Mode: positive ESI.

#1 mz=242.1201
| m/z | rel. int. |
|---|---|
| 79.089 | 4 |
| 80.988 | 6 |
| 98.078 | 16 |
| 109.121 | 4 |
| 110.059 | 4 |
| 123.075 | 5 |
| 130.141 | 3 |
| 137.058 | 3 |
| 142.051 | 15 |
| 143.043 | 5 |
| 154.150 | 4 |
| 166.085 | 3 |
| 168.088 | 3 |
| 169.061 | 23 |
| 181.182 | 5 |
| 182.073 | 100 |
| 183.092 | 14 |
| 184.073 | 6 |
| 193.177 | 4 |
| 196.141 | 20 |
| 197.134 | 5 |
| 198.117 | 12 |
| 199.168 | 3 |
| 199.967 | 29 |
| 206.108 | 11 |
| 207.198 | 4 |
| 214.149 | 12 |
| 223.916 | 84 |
Ion formula probably C12H20NO2S+. This scan alone may not settle the call. Some main peaks are unassigned, so the spectrum may be mixed. Eluted at 30.9 min.

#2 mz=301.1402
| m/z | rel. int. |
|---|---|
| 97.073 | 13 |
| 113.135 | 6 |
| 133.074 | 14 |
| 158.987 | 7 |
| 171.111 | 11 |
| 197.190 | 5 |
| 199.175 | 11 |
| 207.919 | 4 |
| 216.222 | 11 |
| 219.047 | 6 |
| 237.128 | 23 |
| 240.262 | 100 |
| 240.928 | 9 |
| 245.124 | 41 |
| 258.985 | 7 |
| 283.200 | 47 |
Ion formula probably C16H22NaO4+. This scan alone may not settle the call. Eluted at 31.0 min.

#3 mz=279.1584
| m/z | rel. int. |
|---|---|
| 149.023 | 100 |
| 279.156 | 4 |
Likely formula C16H22O4 ([M+H]+, ion C16H23O4+). Likely class: Benzene and substituted derivatives. Estimated probability 0.81. Eluted at 31.0 min.
Peaks: 279.156 C16H23O4+ (precursor) | 149.023 C8H5O3+
Structure candidates for C16H22O4 [M+H]+, most likely first: Octyl hydrogen phthalate, CCCCCCCCOC(=O)c1ccccc1C(=O)O (26%) | Dibutyl phthalate, CCCCOC(=O)c1ccccc1C(=O)OCCCC (8%) | Diisobutyl phthalate, CC(C)COC(=O)c1ccccc1C(=O)OCC(C)C (7%) | other (59%)

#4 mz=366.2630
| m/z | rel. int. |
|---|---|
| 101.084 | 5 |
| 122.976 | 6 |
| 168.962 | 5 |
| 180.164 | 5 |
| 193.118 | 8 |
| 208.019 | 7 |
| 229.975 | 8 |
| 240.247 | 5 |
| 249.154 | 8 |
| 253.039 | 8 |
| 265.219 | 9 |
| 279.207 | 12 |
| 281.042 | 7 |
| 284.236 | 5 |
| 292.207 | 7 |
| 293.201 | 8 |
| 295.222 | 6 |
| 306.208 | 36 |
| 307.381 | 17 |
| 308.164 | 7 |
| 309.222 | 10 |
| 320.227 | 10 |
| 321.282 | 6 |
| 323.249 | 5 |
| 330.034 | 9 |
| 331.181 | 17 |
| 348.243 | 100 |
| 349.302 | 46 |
Ion formula probably C21H36NO4+. Some main peaks are unassigned, so the spectrum may be mixed. Eluted at 31.1 min.

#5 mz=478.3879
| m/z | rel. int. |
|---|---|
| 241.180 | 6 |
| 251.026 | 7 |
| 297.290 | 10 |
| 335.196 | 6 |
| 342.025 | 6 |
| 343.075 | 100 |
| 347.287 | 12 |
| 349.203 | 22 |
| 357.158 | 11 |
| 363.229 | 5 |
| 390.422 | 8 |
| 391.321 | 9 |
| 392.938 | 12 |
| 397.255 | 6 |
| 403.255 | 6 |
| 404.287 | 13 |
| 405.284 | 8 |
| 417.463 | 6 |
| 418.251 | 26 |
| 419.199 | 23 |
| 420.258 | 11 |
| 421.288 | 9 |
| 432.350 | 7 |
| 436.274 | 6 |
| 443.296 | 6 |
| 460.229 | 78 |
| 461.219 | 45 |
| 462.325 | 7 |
Ion formula probably C29H52NO4+. Some main peaks are unassigned, so the spectrum may be mixed. Eluted at 31.3 min.

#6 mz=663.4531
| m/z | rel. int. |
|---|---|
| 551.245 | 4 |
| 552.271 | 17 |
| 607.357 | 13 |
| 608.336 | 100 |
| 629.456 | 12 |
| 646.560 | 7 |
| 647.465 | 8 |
Composition C42H64O4P+; not identified further. This scan alone may not settle the call. Some main peaks are unassigned, so the spectrum may be mixed. Eluted at 31.4 min.

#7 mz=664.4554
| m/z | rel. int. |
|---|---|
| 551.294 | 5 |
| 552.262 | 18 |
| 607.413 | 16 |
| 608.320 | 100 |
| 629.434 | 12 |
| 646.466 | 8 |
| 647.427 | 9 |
Ion formula probably C42H64O4P+. The selected precursor is its M+1 isotope peak. Eluted at 31.6 min.

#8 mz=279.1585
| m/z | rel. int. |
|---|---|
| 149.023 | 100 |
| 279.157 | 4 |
Likely formula C16H22O4 ([M+H]+, ion C16H23O4+). Likely class: Benzene and substituted derivatives. Estimated probability 0.82. Eluted at 31.7 min.
Peaks: 279.157 C16H23O4+ (precursor) | 149.023 C8H5O3+
Structure candidates for C16H22O4 [M+H]+, most likely first: Octyl hydrogen phthalate, CCCCCCCCOC(=O)c1ccccc1C(=O)O (26%) | Dibutyl phthalate, CCCCOC(=O)c1ccccc1C(=O)OCCCC (7%) | Diisobutyl phthalate, CC(C)COC(=O)c1ccccc1C(=O)OCC(C)C (7%) | other (60%)

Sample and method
Source: Homo sapiens
Acquired on: LTQ Velos ETD
Material: blood plasma
Method: LC-MS/MS lipidomics positive mode
Clinical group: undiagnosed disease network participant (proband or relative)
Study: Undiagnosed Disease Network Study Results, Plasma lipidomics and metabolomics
